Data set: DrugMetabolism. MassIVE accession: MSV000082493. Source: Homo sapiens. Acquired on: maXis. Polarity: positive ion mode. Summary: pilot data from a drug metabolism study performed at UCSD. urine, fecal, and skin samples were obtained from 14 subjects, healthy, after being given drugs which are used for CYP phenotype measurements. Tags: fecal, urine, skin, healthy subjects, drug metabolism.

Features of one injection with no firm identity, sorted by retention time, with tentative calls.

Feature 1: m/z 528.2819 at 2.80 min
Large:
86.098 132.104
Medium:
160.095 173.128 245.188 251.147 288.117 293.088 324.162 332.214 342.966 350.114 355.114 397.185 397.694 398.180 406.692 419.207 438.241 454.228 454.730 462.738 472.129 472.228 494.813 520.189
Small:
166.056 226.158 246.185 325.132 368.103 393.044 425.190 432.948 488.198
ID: By mass alone: 132.104 C6H14NO2+, 86.098 C5H12N+. No formula scored well. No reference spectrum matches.

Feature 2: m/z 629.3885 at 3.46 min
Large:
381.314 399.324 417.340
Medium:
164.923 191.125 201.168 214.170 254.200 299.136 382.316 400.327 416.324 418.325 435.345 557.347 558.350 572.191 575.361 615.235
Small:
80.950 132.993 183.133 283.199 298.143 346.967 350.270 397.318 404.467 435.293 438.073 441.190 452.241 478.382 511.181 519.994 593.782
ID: The ion is C33H57O11+. A better scan would help confirm this.

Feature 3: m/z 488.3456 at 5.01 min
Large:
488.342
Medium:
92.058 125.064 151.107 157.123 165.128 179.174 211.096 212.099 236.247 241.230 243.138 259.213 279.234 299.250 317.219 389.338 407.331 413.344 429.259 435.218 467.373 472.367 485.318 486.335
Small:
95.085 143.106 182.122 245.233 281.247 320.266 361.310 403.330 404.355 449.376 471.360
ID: By mass alone: 151.107 C5H15N2O3+. No formula scored well. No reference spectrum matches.

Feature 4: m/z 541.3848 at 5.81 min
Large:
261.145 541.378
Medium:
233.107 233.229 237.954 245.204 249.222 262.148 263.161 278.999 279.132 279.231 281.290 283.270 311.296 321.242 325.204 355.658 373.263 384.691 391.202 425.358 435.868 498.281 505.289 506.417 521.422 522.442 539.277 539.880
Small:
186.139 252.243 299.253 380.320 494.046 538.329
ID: Tentative composition C32H54NaO5+. This ion alone may not settle the call.
